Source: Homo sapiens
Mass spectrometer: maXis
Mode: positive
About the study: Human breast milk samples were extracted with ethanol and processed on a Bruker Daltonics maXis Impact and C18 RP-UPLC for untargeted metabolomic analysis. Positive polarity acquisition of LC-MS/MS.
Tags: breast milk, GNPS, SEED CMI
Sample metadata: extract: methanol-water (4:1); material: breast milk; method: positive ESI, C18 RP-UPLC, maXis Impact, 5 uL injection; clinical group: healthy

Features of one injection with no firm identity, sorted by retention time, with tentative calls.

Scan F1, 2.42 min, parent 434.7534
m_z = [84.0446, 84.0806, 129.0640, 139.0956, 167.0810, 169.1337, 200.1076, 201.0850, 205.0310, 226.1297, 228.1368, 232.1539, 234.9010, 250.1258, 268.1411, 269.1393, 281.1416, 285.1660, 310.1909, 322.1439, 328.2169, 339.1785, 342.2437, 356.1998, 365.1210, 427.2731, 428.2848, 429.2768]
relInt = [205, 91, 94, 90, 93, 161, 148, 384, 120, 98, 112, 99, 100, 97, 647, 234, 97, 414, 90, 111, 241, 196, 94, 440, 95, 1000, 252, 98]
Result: Fragments with one fitting formula: 169.1337 C9H17N2O+, 84.0806 C5H10N+, 84.0446 C4H6NO+.

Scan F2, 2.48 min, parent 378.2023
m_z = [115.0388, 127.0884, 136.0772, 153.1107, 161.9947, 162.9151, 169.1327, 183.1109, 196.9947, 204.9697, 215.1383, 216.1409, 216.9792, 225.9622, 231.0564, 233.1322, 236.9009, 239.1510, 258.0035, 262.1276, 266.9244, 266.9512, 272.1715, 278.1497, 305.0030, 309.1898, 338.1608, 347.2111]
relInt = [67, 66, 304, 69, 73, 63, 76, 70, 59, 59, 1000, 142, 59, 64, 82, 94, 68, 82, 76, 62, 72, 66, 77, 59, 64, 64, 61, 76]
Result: Tentatively Tyr-Pro-Val, CC(C)C(NC(=O)C1CCCN1C(=O)C(N)Cc1ccc(O)cc1)C(=O)O or a related isomer (C19H27N3O5, [M+H]+). Likely class: Carboxylic acids and derivatives. (p = 0.50).
Annotated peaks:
278.1497 C14H20N3O3+
233.1322 C18H17+
215.1383 C10H19N2O3+
169.1327 C9H17N2O+
115.0388 C5H7O3+
Ranked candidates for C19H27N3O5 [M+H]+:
Tyr-Pro-Val, CC(C)C(NC(=O)C1CCCN1C(=O)C(N)Cc1ccc(O)cc1)C(=O)O (0.40)
other (0.60)

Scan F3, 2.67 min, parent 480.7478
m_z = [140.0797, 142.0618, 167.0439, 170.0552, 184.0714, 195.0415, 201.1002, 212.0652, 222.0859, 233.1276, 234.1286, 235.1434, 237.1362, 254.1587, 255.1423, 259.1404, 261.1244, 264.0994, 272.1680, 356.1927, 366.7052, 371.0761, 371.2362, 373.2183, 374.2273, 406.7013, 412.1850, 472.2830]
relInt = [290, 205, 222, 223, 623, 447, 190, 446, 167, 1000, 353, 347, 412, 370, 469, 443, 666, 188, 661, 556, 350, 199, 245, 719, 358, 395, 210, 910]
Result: Fragments with one fitting formula: 170.0552 C6H8N3O3+.

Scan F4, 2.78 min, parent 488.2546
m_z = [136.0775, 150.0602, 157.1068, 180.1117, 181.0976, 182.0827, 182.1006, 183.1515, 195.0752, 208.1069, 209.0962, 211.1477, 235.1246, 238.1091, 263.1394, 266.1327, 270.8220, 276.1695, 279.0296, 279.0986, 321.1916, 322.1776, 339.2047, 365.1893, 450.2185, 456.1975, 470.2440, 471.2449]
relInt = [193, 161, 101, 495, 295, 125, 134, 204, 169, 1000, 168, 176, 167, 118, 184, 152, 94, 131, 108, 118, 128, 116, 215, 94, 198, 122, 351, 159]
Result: Ion C21H38N5O6S+, likely [M+H]+ of C21H37N5O6S; structure open. A better scan would help confirm this. (p = 0.84).
Annotated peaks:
470.2440 C21H36N5O5S+
365.1893 C19H29N2O3S+
339.2047 C13H31N4O4S+
321.1916 C16H25N4O3+
279.0986 C13H15N2O5+
276.1695 C15H22N3O2+
266.1327 C13H20N3OS+
263.1394 C14H19N2O3+
238.1091 C13H12N5+
211.1477 C16H19+
208.1069 C10H14N3O2+
181.0976 C9H13N2O2+

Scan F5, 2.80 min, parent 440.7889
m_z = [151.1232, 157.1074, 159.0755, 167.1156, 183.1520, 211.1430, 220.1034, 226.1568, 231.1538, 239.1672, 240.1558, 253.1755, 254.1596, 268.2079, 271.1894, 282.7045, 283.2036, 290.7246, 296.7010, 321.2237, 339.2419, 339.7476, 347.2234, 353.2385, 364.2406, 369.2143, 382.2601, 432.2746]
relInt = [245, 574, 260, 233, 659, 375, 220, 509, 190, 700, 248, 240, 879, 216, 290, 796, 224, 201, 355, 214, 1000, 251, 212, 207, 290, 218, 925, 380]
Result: Fragments with one fitting formula: 159.0755 C6H11N2O3+, 157.1074 C6H13N4O+, 151.1232 C9H15N2+.

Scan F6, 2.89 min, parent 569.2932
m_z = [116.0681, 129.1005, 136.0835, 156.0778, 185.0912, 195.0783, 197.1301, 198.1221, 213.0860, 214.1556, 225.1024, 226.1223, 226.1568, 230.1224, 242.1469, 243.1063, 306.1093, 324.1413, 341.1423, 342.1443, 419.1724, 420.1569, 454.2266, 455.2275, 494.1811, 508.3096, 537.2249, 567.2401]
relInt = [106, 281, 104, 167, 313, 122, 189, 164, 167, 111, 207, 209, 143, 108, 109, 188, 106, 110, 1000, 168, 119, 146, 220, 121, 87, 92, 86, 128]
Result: Ion C25H41N6O9+, likely [M+H]+ of C25H40N6O9; structure open. A better scan would help confirm this. (p = 0.91).
Annotated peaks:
454.2266 C20H32N5O7+
243.1063 C8H19O8+
242.1469 C6H20N5O5+
225.1024 C14H13N2O+
214.1556 C10H20N3O2+
213.0860 C9H13N2O4+
198.1221 C7H14N6O+•
195.0783 C12H9N3+•
185.0912 C8H13N2O3+
Ranked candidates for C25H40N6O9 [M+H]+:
CCC(C)C(NC(=O)C(CCC(N)=O)NC(=O)C1CCCN1C(=O)C(N)CC(=O)O)C(=O)N1CCCC1C(=O)O (in silico) (0.10)
CC(C)CC(NC(=O)C(CCC(N)=O)NC(=O)C1CCCN1C(=O)C(N)CC(=O)O)C(=O)N1CCCC1C(=O)O (in silico) (0.07)
other (0.83)

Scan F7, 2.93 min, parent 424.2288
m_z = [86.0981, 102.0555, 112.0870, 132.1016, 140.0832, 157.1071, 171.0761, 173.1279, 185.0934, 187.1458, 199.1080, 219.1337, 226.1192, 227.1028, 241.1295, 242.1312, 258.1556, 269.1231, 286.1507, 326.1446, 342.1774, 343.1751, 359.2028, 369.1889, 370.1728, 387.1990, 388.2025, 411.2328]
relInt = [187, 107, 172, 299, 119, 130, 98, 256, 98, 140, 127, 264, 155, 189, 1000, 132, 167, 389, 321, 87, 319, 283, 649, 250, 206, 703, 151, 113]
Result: Fragments with one fitting formula: 171.0761 C7H11N2O3+, 102.0555 C4H8NO2+.

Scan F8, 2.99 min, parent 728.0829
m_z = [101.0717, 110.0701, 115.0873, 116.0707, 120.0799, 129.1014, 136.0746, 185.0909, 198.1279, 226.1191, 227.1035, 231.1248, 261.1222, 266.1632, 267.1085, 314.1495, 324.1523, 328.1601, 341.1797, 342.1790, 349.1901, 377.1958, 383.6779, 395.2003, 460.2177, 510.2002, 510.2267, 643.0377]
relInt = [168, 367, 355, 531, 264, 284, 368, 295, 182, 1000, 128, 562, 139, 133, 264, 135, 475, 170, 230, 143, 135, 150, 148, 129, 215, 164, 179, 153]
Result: Fragments with one fitting formula: 120.0799 C8H10N+, 116.0707 C5H10NO2+, 101.0717 C4H9N2O+.

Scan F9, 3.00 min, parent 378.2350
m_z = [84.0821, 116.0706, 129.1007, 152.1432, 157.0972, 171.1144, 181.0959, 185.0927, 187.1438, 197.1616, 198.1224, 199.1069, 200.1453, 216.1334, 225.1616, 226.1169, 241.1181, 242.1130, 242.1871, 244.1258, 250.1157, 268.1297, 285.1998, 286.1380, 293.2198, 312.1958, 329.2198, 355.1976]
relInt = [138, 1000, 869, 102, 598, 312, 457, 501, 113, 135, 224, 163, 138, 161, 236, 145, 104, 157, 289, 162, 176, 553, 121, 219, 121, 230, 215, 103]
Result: Fragments with one fitting formula: 157.0972 C7H13N2O2+, 152.1432 C10H18N+, 116.0706 C5H10NO2+. Ranked ion formulas (unconfirmed): C15H32N5O6+ (72% of fragment height).

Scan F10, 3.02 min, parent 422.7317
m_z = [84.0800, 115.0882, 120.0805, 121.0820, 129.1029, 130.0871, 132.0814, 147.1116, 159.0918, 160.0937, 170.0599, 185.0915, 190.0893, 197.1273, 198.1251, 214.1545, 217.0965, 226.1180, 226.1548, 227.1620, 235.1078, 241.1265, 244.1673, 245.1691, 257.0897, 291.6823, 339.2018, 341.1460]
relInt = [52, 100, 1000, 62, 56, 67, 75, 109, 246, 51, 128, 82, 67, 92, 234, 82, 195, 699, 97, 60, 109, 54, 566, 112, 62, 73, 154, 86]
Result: Fragments with one fitting formula: 159.0918 C10H11N2+, 132.0814 C9H10N+, 129.1029 C6H13N2O+, 120.0805 C8H10N+, 84.0800 C5H10N+.

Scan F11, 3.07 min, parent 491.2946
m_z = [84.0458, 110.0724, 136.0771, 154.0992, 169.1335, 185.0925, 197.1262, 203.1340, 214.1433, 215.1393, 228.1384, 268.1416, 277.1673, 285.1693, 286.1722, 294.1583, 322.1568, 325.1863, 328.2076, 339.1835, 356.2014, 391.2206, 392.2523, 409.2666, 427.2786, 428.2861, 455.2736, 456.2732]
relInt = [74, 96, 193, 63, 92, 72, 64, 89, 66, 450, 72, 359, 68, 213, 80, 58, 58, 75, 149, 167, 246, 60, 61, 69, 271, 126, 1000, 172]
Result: Precursor loses 2 H2O to 455.2736, CH2O2 + H2O to 427.2786. Fragments with one fitting formula: 169.1335 C9H17N2O+.

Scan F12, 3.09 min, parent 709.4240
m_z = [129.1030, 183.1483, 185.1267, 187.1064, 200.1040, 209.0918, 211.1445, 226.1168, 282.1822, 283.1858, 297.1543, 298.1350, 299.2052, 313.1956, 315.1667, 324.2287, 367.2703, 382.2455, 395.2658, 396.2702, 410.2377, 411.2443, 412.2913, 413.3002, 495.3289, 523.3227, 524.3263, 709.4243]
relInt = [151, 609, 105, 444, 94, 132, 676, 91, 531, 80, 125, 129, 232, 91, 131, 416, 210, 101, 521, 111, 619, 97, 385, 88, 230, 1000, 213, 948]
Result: Not annotated.

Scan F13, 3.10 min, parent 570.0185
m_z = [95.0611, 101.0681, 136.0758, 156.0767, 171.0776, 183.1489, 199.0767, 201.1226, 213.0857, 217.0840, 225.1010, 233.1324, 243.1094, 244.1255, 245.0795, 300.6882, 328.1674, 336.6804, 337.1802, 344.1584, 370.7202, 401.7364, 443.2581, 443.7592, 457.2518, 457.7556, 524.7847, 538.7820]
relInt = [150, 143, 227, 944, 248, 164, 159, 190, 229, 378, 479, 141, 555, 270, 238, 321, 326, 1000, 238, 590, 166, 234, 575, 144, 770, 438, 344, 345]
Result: Fragments with one fitting formula: 136.0758 C8H10NO+, 95.0611 C5H7N2+.

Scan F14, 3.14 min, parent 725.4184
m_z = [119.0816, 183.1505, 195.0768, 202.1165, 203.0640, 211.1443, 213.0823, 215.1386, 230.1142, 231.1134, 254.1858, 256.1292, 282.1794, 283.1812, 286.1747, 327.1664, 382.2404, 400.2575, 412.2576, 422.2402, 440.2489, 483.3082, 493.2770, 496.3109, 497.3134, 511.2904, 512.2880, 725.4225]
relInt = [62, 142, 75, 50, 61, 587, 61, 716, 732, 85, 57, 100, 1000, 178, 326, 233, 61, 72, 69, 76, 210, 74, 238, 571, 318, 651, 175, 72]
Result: Ion C33H57N8O10+, likely [M+H]+ of C33H56N8O10; structure open. (p = 0.77).
Annotated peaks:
725.4225 C33H57N8O10+ (precursor)
511.2904 C27H43O9+
497.3134 C28H41N4O4+
382.2404 C13H32N7O6+
254.1858 C13H24N3O2+
231.1134 C13H15N2O2+
215.1386 C10H19N2O3+
213.0823 C4H13N4O6+
211.1443 C11H19N2O2+
195.0768 C9H11N2O3+
119.0816 C4H11N2O2+

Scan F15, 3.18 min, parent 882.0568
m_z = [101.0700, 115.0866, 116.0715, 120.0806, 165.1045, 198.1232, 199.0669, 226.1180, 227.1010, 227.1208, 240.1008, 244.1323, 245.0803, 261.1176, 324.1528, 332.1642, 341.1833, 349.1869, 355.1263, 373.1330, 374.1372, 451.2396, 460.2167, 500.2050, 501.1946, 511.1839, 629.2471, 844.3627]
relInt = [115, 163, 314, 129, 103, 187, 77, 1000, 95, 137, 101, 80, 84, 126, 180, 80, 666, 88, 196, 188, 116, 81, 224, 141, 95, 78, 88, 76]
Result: Fragments with one fitting formula: 120.0806 C8H10N+, 115.0866 C5H11N2O+, 101.0700 C4H9N2O+.

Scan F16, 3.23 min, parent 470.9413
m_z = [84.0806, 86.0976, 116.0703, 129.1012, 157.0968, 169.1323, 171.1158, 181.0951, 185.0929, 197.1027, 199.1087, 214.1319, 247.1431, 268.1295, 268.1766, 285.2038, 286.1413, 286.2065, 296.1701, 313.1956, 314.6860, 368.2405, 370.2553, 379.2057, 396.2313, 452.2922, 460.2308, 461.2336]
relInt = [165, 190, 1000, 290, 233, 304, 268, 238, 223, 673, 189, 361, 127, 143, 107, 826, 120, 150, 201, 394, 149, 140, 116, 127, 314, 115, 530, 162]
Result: Fragments with one fitting formula: 171.1158 C13H15+, 116.0703 C5H10NO2+, 84.0806 C5H10N+.

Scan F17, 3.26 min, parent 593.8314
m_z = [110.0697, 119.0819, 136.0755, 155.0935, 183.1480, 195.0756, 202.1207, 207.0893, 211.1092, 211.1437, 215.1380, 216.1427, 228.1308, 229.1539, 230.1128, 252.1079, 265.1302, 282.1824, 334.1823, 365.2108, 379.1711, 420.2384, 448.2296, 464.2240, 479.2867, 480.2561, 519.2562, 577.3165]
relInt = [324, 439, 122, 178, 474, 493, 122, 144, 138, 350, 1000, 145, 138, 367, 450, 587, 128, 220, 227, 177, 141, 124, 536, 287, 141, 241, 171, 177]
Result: Fragments with one fitting formula: 136.0755 C8H10NO+.

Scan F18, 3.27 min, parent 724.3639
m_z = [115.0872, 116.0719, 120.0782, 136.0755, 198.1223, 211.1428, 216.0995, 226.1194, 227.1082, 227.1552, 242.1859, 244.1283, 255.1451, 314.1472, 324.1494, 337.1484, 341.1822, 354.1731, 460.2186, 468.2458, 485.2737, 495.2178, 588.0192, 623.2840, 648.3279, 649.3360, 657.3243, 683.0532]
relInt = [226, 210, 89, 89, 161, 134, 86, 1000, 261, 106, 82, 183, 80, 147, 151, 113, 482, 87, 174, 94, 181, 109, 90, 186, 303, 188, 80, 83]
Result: Fragments with one fitting formula: 136.0755 C8H10NO+, 115.0872 C5H11N2O+.

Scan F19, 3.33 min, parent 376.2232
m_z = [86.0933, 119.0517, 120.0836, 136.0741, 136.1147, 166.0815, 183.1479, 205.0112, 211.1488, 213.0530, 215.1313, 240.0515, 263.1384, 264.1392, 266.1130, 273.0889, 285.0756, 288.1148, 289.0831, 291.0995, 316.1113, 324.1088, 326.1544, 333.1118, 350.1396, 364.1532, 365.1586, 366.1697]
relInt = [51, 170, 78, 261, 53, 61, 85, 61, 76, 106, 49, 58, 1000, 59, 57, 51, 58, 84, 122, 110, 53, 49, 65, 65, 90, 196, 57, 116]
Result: Ion C20H30N3O4+, likely [M+H]+ of C20H29N3O4; structure open.
